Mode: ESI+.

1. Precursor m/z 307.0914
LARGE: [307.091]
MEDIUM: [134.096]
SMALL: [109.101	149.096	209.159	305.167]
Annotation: Tentative composition C17H16NaO4+. A better scan would help confirm this. Elutes at 5.4 min.

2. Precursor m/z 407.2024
LARGE: [251.125 [C12H20NaO4+ (C8H12O3 lost)]	405.221	407.203 [C20H32NaO7+ precursor]]
MEDIUM: [389.192 [C20H30NaO6+ (H2O lost)]	405.186]
SMALL: [105.032	123.078 [C6H12NaO+]	149.096	193.130	223.102	251.089	265.139 [C13H22NaO4+ (C7H10O3 lost)]	293.132	390.200]
Annotation: Tentative composition C20H32NaO7+. A better scan would help confirm this. Elutes at 4.1 min.

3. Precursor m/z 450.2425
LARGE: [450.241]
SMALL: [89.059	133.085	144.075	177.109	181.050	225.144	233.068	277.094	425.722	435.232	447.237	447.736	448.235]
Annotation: Fragments with one fitting formula: 144.075 C5H10N3O2+, 89.059 C4H9O2+. Often a marker: 89.059 (polyethylene glycol unit); isomers are possible. Elutes at 3.7 min.

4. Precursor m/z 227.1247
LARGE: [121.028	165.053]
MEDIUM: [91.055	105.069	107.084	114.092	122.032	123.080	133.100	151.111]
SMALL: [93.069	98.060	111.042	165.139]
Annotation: The ion is C10H20NaO4+. Another ion of the same compound would help confirm this. Elutes at 3.2 min.

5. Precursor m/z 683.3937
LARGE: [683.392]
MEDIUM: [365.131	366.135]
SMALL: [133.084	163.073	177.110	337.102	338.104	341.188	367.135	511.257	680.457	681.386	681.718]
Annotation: Not annotated. Elutes at 6.4 min.

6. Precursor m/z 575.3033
LARGE: [171.099	227.126 [C12H19O4+]]
MEDIUM: [125.094	153.090 [C9H13O2+]	157.084	199.096 [C10H15O4+]	213.110 [C11H17O4+]	228.128	261.109	337.100	369.188 [C19H29O7+]	387.201 [C19H31O8+ (C9H16O4 lost)]	397.220 [C21H33O7+ (C7H14O5 lost)]	573.301]
Annotation: Tentative composition C28H47O12+. Elutes at 5.2 min.

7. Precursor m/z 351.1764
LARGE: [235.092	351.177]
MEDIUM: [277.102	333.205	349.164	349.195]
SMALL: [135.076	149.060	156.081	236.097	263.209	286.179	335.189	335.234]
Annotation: Tentative composition C17H28NaO6+. A better scan would help confirm this. Elutes at 3.9 min.

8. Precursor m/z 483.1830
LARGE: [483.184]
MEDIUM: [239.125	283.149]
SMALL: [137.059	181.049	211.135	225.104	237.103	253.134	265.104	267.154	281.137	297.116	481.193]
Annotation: Ranked ion formulas (unconfirmed): C18H31N2O13+ (score 0.19, explains 96%). Elutes at 3.0 min.

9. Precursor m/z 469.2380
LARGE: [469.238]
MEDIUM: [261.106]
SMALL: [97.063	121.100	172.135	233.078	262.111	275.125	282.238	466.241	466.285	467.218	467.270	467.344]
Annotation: Tentative composition C26H38KO5+. Another ion of the same compound would help confirm this. Elutes at 4.9 min.

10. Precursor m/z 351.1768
LARGE: [351.177 [C17H28NaO6+ precursor]]
MEDIUM: [181.046 [C7H10NaO4+ (C10H18O2 lost)]	333.166 [C17H26NaO5+ (H2O lost)]]
SMALL: [146.058	165.055 [C9H9O3+ (C8H19NaO3 lost)]	166.092	186.055	192.065	240.101	260.160	300.124	334.170	335.181	349.168]
Annotation: Tentative composition C17H28NaO6+. Another ion of the same compound would help confirm this. Elutes at 3.4 min.

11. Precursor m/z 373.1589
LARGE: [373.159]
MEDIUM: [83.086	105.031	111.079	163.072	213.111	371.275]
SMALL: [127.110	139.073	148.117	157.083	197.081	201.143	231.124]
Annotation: Fragments with one fitting formula: 83.086 C6H11+. Elutes at 5.6 min.

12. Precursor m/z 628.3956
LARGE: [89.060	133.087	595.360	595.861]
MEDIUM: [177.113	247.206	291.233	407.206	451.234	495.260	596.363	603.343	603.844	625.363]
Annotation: Fragments with one fitting formula: 89.060 C4H9O2+. Often a marker: 89.060 (polyethylene glycol unit); isomers are possible. Elutes at 6.6 min.

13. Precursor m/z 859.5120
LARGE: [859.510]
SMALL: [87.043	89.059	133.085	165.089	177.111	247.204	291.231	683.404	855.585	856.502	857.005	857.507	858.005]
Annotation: Fragments with one fitting formula: 89.059 C4H9O2+, 87.043 C4H7O2+. Often a marker: 89.059 (polyethylene glycol unit); isomers are possible. Elutes at 6.5 min.

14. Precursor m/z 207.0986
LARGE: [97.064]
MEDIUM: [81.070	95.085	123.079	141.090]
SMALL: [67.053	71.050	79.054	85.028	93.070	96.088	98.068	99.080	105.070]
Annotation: Ranked ion formulas (unconfirmed): C7H15N2O5+ (score 0.22, explains 65%). Elutes at 3.2 min.

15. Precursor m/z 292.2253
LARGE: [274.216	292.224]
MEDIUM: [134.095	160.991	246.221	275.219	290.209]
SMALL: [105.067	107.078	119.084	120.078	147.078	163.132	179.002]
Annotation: Tentative composition C18H30NO2+. A better scan would help confirm this. Elutes at 4.2 min.

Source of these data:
Species: Homo sapiens
MS platform: maXis
Method: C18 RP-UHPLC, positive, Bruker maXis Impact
Clinical group: pregnant
Material: rectal swab
Treatment: before probiotic supplement
Dataset: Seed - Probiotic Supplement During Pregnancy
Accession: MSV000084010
